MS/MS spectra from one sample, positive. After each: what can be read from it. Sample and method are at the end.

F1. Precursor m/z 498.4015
89.0592   44 C4H9O2+
133.0852   53 C6H13O3+
177.1111   33 C8H17O4+
199.2054   12 C13H27O+
221.1316   12
239.1502   10
283.1797   11
287.2617   14
327.2016   272 C14H31O8+
372.9725   32
399.2416   9
445.3786   8
481.3715   184 C25H53O8+
498.3991   999 C25H56NO8+ (precursor)
Annotation: Likely formula C25H52O8 ([M+NH4]+, ion C25H56NO8+). Likely class: Organooxygen compounds. RT = 1.3 min.
Ranked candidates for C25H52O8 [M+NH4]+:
  CCCCCCCCCCCOCCOCCOCCOCCOCCOCCOCCO 0.30
  CCCCCCCCCC(C)OCCOCCOCCOCCOCCOCCOCCO (in silico) 0.06
  not listed 0.64

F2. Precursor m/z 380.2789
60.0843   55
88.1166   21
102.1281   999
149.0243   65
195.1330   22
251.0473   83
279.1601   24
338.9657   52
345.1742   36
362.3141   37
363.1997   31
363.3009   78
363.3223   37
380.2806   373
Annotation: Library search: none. Formula candidates: C22H38NO4+ (29% of fragment height). Small ions: 102.1281 C6H16N+. RT = 1.4 min

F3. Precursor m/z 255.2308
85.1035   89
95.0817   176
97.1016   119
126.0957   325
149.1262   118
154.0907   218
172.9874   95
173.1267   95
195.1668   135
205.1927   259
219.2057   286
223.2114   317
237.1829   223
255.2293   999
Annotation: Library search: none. No formula scored well. Small ions: 97.1016 C7H13+. RT = 1.4 min

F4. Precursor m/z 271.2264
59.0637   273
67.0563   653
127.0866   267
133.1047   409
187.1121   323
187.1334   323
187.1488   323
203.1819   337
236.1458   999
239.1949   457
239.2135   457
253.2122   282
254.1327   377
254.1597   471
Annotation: Best ion formula, uncertain: C16H31O3+. RT = 1.4 min

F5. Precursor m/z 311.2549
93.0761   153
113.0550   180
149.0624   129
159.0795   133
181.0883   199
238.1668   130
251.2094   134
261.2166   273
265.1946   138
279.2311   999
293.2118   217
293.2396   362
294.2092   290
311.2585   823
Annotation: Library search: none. No formula scored well. RT = 1.4 min

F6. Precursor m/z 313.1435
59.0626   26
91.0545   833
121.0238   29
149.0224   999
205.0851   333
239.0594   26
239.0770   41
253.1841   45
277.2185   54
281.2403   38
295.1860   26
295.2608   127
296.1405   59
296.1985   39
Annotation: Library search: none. Formula candidates: C19H21O4+ (48% of fragment height). Top candidate: [M+H]+ of C19H20O4. If C19H21O4+: peaks explained: 205.0851 C12H13O3+, 149.0224 C8H5O3+, 91.0545 C7H7+. RT = 1.4 min

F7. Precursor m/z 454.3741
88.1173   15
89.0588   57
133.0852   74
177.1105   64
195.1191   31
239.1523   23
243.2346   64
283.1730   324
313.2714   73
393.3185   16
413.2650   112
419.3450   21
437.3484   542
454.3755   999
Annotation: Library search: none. No formula scored well. Mass differences fit NH3 to 437.3484. Small ions: 89.0588 C4H9O2+. RT = 1.4 min

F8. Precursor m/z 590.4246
89.0603   14
133.0852   28
146.9789   11
165.0882   15
177.1095   17
247.2036   15
291.2320   42 C19H31O2+
335.2536   11
407.2514   18
447.2565   28 C22H39O9+
530.3140   11
531.2463   122
573.3990   210 C31H57O9+
590.4244   999 C31H60NO9+ (precursor)
Annotation: [M+NH4]+ of C31H56O9; a weak lead is CCCCCCCCCc1ccc(OCCOCCOCCOCCOCCOCCOCCOCCO)cc1 or something close to it. RT = 1.5 min.
Ranked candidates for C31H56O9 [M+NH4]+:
  CCCCCCCCCc1ccc(OCCOCCOCCOCCOCCOCCOCCOCCO)cc1 0.34
  CCCCCCC(C)(C)c1ccc(OCCOCCOCCOCCOCCOCCOCCOCCO)cc1 0.11
  CCCCC(CCCC)c1ccc(OCCOCCOCCOCCOCCOCCOCCOCCO)cc1 0.04
  CCC(C)CCC(CC)c1ccc(OCCOCCOCCOCCOCCOCCOCCOCCO)cc1 0.04
  not listed 0.47

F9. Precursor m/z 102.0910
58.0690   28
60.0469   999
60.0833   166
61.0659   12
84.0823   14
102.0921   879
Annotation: Best ion formula, uncertain: C5H12NO+. RT = 1.5 min

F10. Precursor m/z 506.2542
105.0693   157 C8H9+
111.0436   12
119.0490   29
121.0671   16
209.1285   10
229.0890   15
247.1006   12
249.1123   127 C14H17O4+
293.1024   20
365.2684   72
369.1682   126 C22H25O5+
383.1503   27
489.2271   999 C30H33O6+
506.2568   245 C30H36NO6+ (precursor)
Annotation: Best ion formula, uncertain: C30H36NO6+. RT = 1.5 min

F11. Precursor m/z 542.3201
104.1064   27 C5H14NO+
133.0844   10
146.9810   30 C2H5NaO4P+
184.0715   15
223.0515   8
279.1197   16
337.2662   34
371.2301   11
441.1419   12
482.1752   12
483.2475   311 C23H41NaO7P+
525.1719   22
525.4037   14
542.3232   999 C26H50NNaO7P+ (precursor)
Annotation: Likely formula C26H50NO7P ([M+Na]+, ion C26H50NNaO7P+). Likely class: Glycerophospholipids. A better scan would help confirm this. RT = 1.5 min

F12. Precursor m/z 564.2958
119.0855   231 C9H11+
129.0567   16
133.0642   39
251.1398   10
279.1233   76 C15H19O5+
409.1755   13
413.1973   96 C24H29O6+
427.1773   22
547.2660   999 C33H39O7+
564.2930   448 C33H42NO7+ (precursor)
Annotation: Best ion formula, uncertain: C33H42NO7+. RT = 1.5 min

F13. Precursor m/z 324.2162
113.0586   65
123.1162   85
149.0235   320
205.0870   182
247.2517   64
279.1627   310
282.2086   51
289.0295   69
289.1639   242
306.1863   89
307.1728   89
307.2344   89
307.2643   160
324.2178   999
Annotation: Best ion formula, uncertain: C18H30NO4+. A better scan would help confirm this. RT = 1.5 min

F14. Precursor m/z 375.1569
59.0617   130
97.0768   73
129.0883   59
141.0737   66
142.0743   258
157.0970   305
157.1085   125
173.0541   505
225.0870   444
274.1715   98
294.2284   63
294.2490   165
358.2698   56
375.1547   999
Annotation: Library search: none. No formula scored well. Small ions: 97.0768 C5H9N2+. RT = 1.5 min

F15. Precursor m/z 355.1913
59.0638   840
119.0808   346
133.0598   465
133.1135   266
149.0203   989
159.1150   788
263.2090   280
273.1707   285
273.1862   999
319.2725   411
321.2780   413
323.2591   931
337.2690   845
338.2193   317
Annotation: Best ion formula, uncertain: C22H27O4+. Another ion of the same compound would help confirm this. RT = 1.6 min

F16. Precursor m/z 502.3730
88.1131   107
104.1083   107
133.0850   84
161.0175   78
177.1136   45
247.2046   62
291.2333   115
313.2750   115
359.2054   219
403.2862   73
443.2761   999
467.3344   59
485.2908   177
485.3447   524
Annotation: Best ion formula, uncertain: C27H52NO7+. RT = 1.6 min

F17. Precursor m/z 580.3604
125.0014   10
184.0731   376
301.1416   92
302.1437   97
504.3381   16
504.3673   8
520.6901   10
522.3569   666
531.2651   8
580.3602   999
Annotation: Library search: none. Formula candidates: C28H55NO9P+ (88% of fragment height). RT = 1.6 min

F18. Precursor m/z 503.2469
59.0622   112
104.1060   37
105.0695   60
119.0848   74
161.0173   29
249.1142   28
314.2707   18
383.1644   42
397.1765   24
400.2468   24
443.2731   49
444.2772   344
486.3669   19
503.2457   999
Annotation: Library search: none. No formula scored well. Small ions: 119.0848 C9H11+, 105.0695 C8H9+, 104.1060 C5H14NO+. RT = 1.7 min

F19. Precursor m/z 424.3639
85.0279   11
89.0608   136
133.0860   216
151.0964   22
177.1120   62
195.1217   33
221.1355   12
239.1489   975 C10H23O6+
407.2571   19
407.3379   521 C22H47O6+
424.3626   999 C22H50NO6+ (precursor)
Annotation: Likely Laureth-5, CCCCCCCCCCCCOCCOCCOCCOCCOCCO or a close isomer (C22H46O6, [M+NH4]+). RT = 1.7 min.
Ranked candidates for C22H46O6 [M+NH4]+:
  Laureth-5, CCCCCCCCCCCCOCCOCCOCCOCCOCCO 0.78
  CCCCCCCCCCC(C)OCCOCCOCCOCCOCCO 0.04
  not listed 0.18

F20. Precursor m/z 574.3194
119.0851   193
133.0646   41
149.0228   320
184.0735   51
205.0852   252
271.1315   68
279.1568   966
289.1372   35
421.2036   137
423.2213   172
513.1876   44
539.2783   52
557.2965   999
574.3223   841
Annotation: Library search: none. No formula scored well. Small ions: 119.0851 C9H11+. RT = 1.7 min

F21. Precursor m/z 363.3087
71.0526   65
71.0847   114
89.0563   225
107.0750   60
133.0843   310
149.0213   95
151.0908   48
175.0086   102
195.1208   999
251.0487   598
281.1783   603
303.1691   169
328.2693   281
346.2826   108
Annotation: Ion formula C20H43O5+; adduct and structure open. A better scan would help confirm this. RT = 1.8 min

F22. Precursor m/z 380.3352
89.0597   157
102.1281   125
107.0720   12
133.0853   167
151.0958   35
177.1130   56
195.1232   999 C8H19O5+
251.0522   18
363.2059   12
363.3113   777 C20H43O5+
380.3386   577 C20H46NO5+ (precursor)
Annotation: Likely 3,6,9,12-Tetraoxatetracosan-1-ol, CCCCCCCCCCCCOCCOCCOCCOCCO or a close isomer (C20H42O5, [M+NH4]+). Likely class: Organooxygen compounds. RT = 1.8 min.
Ranked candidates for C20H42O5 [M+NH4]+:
  3,6,9,12-Tetraoxatetracosan-1-ol, CCCCCCCCCCCCOCCOCCOCCOCCO 0.79
  2-[2-[2-[2-(3-methylundecoxy)ethoxy]ethoxy]ethoxy]ethanol, CCCCCCCCC(C)CCOCCOCCOCCOCCO 0.04
  not listed 0.17

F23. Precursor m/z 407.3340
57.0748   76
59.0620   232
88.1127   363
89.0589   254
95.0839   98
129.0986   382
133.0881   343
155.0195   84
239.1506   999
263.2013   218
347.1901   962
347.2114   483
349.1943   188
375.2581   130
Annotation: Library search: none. No formula scored well. Small ions: 89.0589 C4H9O2+, 88.1127 C5H14N+. RT = 1.8 min

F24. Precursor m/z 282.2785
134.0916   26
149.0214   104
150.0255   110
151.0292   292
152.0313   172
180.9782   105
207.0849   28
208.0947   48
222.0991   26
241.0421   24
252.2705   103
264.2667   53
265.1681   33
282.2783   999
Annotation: Best ion formula, uncertain: C18H36NO+. RT = 1.8 min

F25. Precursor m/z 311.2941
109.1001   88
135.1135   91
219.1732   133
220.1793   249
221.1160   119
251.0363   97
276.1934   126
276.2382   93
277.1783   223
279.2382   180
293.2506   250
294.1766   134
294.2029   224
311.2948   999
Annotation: Best ion formula, uncertain: C20H39O2+. RT = 1.8 min

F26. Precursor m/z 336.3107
89.0604   197
107.0688   12
133.0860   75
151.0958   999 C6H15O4+
169.1580   24
319.2862   530
336.3103   365 C18H42NO4+ (precursor)
Annotation: Likely Triethylene Glycol Monododecyl Ether, CCCCCCCCCCCCOCCOCCOCCO or a close isomer (C18H38O4, [M+NH4]+). RT = 1.9 min.
Ranked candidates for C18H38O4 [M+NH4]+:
  Triethylene Glycol Monododecyl Ether, CCCCCCCCCCCCOCCOCCOCCO 0.80
  2-[2-[2-(10-methylundecoxy)ethoxy]ethoxy]ethanol, CC(C)CCCCCCCCCOCCOCCOCCO 0.03
  not listed 0.17

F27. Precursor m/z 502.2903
88.1124   48 C5H14N+
104.1069   74 C5H14NO+
133.0988   56
189.1132   42 C9H17O4+
339.2834   41
339.2972   42
401.1978   51
441.2324   154
441.2528   65
443.2531   999
459.2486   762 C21H41NaO7P+
461.2338   166
485.2863   308
485.3344   134
Annotation: A weak lead: LPE 18:1, C23H46NO7P, [M+Na]+. RT = 1.9 min

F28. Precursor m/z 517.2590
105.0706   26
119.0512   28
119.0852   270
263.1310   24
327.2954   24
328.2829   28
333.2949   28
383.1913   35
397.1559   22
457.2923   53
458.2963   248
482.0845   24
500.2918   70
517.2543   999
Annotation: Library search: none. No formula scored well. Small ions: 119.0852 C9H11+, 105.0706 C8H9+. RT = 1.9 min

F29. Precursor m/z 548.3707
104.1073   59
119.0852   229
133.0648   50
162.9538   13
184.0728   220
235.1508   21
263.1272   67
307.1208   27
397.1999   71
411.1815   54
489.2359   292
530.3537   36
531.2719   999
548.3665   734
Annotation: Ion formula C28H55NO7P+; adduct and structure open. RT = 1.9 min

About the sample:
Method: positive mode
Run type: pooled QC
Dataset: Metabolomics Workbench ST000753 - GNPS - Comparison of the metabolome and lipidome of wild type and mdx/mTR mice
Tags: Metabolomics Workbench, ST000753, MS analysis
